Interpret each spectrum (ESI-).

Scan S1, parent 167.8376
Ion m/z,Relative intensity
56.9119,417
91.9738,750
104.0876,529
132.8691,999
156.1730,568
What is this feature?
Reads as inorganic or metal-containing ion. (p = 0.65). Elutes at 31.6 min. Collision energy 53.

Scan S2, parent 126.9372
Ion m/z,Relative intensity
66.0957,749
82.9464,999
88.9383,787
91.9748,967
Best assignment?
Reads as inorganic or metal-containing ion. (p = 0.65). Elutes at 32.6 min. Collision energy 53.

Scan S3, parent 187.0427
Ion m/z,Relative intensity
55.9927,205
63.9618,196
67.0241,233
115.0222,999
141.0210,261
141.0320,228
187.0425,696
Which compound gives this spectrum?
Formula candidates: C8H11O3S-, score 0.21. Elutes at 32.4 min. Collision energy 53.

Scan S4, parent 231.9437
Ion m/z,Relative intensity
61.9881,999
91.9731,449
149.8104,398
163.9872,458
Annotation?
Reads as inorganic or metal-containing ion. (p = 0.65). Elutes at 32.9 min. Collision energy 53.

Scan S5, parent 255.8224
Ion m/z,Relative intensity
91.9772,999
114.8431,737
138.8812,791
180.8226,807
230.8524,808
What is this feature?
Reads as inorganic or metal-containing ion. (p = 0.65). Elutes at 31.8 min. Collision energy 53.

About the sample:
Organism: Rattus norvegicus
Acquired on: Thermo Q Exactive Orbitrap
Preparation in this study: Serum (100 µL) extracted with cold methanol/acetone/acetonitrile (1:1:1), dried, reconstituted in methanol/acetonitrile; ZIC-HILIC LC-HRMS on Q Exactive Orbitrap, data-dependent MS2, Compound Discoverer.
Health: control (group housed)
Treatment: fluoxetine
Material: serum
Time: 3 weeks treatment
Dose: 15 mg/kg/day
Title: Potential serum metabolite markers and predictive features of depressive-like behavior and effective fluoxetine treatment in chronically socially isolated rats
